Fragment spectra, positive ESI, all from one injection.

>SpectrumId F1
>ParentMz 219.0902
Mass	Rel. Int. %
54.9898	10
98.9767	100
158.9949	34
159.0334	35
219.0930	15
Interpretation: Likely metal adduct ion. It comes off at 3.4 min.

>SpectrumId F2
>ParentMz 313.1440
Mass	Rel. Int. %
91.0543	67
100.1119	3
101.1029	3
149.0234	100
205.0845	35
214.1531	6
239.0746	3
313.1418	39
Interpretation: Likely Benzyl butyl phthalate, CCCCOC(=O)c1ccccc1C(=O)OCc1ccccc1 or a close isomer (C19H20O4, [M+H]+). Class: Benzene and substituted derivatives. This scan alone may not settle the call. It comes off at 3.4 min.
Ranked candidates for C19H20O4 [M+H]+: Benzyl butyl phthalate, CCCCOC(=O)c1ccccc1C(=O)OCc1ccccc1 80% | not listed 20%
Peak assignments: 313.1418 precursor | 149.0234 C8H5O3+ | 91.0543 C7H7+

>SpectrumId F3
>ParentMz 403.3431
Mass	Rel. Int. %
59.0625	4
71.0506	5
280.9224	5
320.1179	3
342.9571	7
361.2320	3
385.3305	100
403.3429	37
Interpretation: Ion C23H47O5+, likely [M+H]+ of C23H46O5; structure open. This scan alone may not settle the call. It comes off at 3.4 min.
Ranked candidates for C23H46O5 [M+H]+: [3-hydroxy-2,2-bis(hydroxymethyl)propyl] octadecanoate, CCCCCCCCCCCCCCCCCC(=O)OCC(CO)(CO)CO 13% | CC(CCC(C(=O)OCC(CO)(CO)CO)C(C)CC(C)(C)C)CC(C)(C)C 3% | not listed 84%
Peak assignments: 403.3429 precursor | 385.3305 C23H45O4+

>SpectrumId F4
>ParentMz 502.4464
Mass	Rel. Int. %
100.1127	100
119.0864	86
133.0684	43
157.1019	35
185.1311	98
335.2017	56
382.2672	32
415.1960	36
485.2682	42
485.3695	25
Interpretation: Low-mass fragments fit 157.1019 C12H13+, 119.0864 C9H11+, 100.1127 C6H14N+. It comes off at 3.5 min.

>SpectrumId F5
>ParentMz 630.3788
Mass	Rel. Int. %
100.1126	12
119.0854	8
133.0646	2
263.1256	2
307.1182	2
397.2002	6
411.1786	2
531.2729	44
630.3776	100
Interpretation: Low-mass fragments fit 119.0854 C9H11+, 100.1126 C6H14N+. Candidate ion formulas, none certain: C39H52NO6+ (94% of fragment height). It comes off at 3.5 min.

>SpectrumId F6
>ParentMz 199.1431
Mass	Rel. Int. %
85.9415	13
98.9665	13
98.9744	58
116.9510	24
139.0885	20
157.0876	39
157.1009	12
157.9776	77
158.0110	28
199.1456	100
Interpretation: No confident match or formula. It comes off at 3.6 min.

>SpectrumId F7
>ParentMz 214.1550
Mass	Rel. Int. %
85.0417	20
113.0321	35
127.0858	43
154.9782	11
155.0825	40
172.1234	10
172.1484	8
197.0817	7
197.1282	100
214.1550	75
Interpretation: Ion C10H20N3O2+, likely [M+H]+ of C10H19N3O2; structure open. This scan alone may not settle the call. It comes off at 3.6 min.
Peak assignments: 214.1550 precursor | 197.1282 C10H17N2O2+ | 155.0825 C7H11N2O2+ | 127.0858 C6H11N2O+

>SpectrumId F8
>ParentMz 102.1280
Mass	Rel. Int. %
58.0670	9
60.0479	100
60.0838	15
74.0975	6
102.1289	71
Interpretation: Best ion formula, uncertain: C6H16N+. It comes off at 3.6 min.

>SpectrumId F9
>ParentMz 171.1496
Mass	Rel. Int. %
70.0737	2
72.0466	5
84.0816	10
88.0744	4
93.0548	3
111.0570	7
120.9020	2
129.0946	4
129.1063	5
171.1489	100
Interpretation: Best ion formula, uncertain: C9H19N2O+. It comes off at 3.6 min.

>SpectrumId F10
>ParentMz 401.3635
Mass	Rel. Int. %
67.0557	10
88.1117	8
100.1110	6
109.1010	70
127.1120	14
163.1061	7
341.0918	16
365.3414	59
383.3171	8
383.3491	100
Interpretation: Best ion formula, uncertain: C24H49O4+. Another ion of the same compound would help confirm this. It comes off at 3.6 min.
Peak assignments: 365.3414 C24H45O2+ | 127.1120 C8H15O+ | 109.1010 C8H13+

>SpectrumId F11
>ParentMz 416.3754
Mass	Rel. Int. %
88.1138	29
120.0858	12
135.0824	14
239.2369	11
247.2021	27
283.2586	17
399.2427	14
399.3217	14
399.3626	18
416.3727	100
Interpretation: Best ion formula, uncertain: C24H50NO4+. This scan alone may not settle the call. It comes off at 3.6 min.

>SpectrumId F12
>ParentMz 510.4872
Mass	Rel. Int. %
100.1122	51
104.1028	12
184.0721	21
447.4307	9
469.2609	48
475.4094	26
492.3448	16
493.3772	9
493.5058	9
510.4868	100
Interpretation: Low-mass fragments fit 100.1122 C6H14N+. It comes off at 3.6 min.

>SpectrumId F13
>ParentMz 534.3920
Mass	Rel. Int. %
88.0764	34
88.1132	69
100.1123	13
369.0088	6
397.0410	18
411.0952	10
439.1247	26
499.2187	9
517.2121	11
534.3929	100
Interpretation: Best ion formula, uncertain: C28H57NO6P+. The call may need more than this one scan. It comes off at 3.7 min.

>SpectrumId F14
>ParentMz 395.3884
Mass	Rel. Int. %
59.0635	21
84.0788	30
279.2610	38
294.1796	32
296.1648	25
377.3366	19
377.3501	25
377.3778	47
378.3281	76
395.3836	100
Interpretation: Mass differences fit H2O to 377.3778. It comes off at 3.7 min.

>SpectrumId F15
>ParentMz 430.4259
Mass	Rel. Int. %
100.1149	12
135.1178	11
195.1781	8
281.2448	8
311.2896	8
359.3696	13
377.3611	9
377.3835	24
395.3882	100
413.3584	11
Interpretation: Ion C26H56NO3+, likely [M+NH4]+ of C26H52O3; structure open. Class: Fatty Acyls. This scan alone may not settle the call. It comes off at 3.7 min.
Ranked candidates for C26H52O3 [M+NH4]+: 18-hydroxyhexacosanoic acid, CCCCCCCCC(O)CCCCCCCCCCCCCCCCC(=O)O 6% | 17-hydroxyhexacosanoic acid, CCCCCCCCCC(O)CCCCCCCCCCCCCCCC(=O)O 5% | 16-hydroxyhexacosanoic acid, CCCCCCCCCCC(O)CCCCCCCCCCCCCCC(=O)O 4% | 20-hydroxyhexacosanoic acid, CCCCCCC(O)CCCCCCCCCCCCCCCCCCC(=O)O 4% | 9-hydroxyhexacosanoic acid, CCCCCCCCCCCCCCCCCC(O)CCCCCCCC(=O)O 4% | not listed 77%
Peak assignments: 395.3882 C26H51O2+ | 359.3696 C26H47+ | 135.1178 C10H15+

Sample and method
Organism: Homo sapiens
Treatment: peak exercise
Material: plasma
Method: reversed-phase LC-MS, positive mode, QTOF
Clinical group: healthy control
Study: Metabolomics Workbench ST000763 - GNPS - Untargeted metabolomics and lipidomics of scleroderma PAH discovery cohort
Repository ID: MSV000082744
